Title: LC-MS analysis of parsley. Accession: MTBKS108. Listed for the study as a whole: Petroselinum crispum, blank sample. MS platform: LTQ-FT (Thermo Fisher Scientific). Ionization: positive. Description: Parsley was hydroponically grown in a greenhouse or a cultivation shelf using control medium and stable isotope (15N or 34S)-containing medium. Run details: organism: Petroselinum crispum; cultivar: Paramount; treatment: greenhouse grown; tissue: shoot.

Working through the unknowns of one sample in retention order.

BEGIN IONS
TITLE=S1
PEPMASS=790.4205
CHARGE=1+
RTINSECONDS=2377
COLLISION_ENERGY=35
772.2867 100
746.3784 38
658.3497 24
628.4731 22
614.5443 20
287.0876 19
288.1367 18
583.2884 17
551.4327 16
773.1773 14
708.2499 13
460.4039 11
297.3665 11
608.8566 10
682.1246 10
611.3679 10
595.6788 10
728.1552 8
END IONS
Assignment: Tentative composition C38H64NO16+. This ion alone may not settle the call. Much of the strong signal is not assigned to this ion.

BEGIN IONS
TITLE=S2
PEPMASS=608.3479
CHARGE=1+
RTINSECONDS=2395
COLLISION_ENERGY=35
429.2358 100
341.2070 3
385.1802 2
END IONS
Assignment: No confident formula. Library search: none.

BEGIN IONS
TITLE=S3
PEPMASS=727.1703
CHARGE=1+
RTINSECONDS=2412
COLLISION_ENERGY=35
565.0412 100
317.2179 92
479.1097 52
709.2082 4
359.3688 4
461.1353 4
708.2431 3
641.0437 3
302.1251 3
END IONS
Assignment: Candidate ion formulas, none certain: C25H36N4O19P+, score 0.30. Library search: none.

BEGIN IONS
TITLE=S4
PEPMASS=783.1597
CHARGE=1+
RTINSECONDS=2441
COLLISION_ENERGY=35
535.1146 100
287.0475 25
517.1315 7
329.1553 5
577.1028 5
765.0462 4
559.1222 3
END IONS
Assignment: Tentative composition C33H35O22+.
Fragment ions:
m/z 535.1146 C17H27O19+
m/z 577.1028 C22H25O18+

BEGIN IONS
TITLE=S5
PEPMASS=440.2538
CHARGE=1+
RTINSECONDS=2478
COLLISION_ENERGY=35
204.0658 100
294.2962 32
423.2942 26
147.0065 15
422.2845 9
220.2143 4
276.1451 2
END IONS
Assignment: Tentative composition C25H34N3O4+.
Fragment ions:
m/z 204.0658 C11H10NO3+

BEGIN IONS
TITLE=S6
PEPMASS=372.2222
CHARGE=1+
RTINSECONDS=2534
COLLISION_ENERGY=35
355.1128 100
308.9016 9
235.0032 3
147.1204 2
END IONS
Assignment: Likely siloxane background ion. A better scan would help confirm this.

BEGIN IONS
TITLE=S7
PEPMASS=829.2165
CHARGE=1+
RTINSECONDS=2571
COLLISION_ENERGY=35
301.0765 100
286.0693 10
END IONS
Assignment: Tentative composition C39H41O20+.
Fragment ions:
m/z 301.0765 C9H17O11+
Structure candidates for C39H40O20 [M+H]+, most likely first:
0.26 COc1cc(-c2cc(=O)c3c(O)cc(OC4OC(CO)C(O)C(O)C4OC4OC(COC(C)=O)C(O)C(O)C4OC(=O)C=Cc4ccc(O)c(O)c4)cc3o2)ccc1O
0.74 none of these

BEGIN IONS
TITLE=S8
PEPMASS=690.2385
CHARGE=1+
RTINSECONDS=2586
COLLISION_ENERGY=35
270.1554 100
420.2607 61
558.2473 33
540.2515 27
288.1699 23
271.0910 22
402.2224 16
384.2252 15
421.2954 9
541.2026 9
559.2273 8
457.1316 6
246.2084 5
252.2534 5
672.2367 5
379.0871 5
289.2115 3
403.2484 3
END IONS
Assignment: Candidate ion formulas, none certain: C25H46N3O15P2+, score 0.12. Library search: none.

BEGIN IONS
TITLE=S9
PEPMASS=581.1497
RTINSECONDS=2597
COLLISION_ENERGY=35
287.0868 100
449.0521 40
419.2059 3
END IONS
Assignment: Tentatively Cyanidine-3-O-sambubioside, OCC1OC(Oc2cc3c(O)cc(O)cc3[o+]c2-c2ccc(O)c(O)c2)C(OC2OCC(O)C(O)C2O)C(O)C1O or a related isomer (C26H29O15, [M]+). A better scan would help confirm this.
Fragment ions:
m/z 449.0521 C23H13O10+ (C3H16O5 lost)
Structure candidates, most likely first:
0.29 Cyanidine-3-O-sambubioside, OCC1OC(Oc2cc3c(O)cc(O)cc3[o+]c2-c2ccc(O)c(O)c2)C(OC2OCC(O)C(O)C2O)C(O)C1O as [M]+
0.04 O=c1c(OC2OC(CO)C(O)C(OC3OCC(O)C(O)C3O)C2O)c(-c2ccc(O)cc2)oc2cc(O)cc(O)c12 as [M+H]+
0.67 none of these

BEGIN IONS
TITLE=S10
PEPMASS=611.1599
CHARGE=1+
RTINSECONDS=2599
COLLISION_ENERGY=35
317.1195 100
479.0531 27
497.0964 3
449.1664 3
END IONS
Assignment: Ion formula C27H31O16+; adduct and structure open. A better scan would help confirm this.

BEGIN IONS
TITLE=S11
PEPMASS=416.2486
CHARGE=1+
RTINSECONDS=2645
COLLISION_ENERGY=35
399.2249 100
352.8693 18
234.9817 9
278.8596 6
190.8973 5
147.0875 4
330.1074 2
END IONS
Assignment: No confident formula. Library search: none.

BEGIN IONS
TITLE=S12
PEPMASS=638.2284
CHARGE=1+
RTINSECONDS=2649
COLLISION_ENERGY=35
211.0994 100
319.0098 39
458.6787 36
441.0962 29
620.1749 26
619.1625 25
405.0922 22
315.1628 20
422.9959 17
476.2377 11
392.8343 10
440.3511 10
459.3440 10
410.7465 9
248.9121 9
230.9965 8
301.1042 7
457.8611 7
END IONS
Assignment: Tentative composition C26H40NO17+.
Fragment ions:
m/z 211.0994 C14H13NO+•
m/z 315.1628 C22H21NO+•

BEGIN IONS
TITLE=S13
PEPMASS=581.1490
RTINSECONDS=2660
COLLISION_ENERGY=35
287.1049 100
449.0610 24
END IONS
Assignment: Ion formula C26H29O15+; adduct and structure open. A better scan would help confirm this.

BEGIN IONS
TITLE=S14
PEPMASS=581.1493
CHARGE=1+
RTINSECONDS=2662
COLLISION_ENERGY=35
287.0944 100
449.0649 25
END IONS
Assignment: Ion formula C26H29O15+; adduct and structure open. A better scan would help confirm this. Much of the strong signal is not assigned to this ion.

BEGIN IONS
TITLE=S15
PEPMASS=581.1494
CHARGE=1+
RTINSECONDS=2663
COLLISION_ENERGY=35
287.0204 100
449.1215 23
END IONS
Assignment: Ion formula C26H29O15+; adduct and structure open. A better scan would help confirm this.

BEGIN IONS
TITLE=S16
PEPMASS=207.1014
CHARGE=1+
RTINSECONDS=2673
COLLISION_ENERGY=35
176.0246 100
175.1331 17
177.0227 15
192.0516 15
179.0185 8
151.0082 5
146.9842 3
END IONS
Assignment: Tentative composition C12H15O3+. Much of the strong signal is not assigned to this ion.

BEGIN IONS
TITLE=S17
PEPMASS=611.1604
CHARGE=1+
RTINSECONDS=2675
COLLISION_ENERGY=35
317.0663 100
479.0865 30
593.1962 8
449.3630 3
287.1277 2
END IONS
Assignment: Tentative composition C27H31O16+.
Fragment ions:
m/z 317.0663 C16H13O7+

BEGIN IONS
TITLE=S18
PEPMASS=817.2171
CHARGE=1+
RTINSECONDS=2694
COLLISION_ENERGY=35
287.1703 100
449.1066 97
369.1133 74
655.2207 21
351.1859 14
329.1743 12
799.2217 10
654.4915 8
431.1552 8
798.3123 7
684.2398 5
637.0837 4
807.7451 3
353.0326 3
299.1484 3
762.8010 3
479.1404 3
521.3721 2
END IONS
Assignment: Tentative composition C38H41O20+.
Fragment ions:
m/z 329.1743 C20H25O4+
m/z 369.1133 C24H17O4+
m/z 431.1552 C19H27O11+
m/z 449.1066 C21H21O11+

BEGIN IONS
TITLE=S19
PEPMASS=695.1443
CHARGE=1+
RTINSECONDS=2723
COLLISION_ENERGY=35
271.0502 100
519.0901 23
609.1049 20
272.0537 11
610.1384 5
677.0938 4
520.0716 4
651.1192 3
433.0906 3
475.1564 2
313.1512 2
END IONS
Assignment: Candidate ion formulas, none certain: C24H32N4O18P+, score 0.11. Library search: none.

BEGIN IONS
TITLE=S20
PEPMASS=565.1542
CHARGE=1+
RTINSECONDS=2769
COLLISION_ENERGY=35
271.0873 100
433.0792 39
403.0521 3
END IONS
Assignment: Tentative composition C26H29O14+. A better scan would help confirm this. Much of the strong signal is not assigned to this ion.

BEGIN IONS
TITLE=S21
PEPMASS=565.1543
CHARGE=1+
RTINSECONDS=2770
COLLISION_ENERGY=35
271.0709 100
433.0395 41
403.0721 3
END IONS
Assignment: Tentative composition C26H29O14+. A better scan would help confirm this. Much of the strong signal is not assigned to this ion.

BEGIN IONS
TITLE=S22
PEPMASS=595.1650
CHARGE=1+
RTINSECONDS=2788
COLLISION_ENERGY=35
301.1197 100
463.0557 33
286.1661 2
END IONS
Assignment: Tentative composition C27H31O15+. A better scan would help confirm this.

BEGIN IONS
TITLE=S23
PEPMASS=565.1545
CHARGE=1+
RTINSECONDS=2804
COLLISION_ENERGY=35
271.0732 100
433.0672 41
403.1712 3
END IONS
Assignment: Tentative composition C26H29O14+. A better scan would help confirm this.

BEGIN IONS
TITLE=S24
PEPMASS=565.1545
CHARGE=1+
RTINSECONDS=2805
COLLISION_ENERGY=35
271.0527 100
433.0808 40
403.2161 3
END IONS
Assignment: Tentative composition C26H29O14+. A better scan would help confirm this.

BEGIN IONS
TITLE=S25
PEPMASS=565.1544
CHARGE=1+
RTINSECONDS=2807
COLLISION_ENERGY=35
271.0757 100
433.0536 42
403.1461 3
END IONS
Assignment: Tentative composition C26H29O14+.
Fragment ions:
m/z 271.0757 C19H11O2+
m/z 433.0536 C23H13O9+ (C3H16O5 lost)
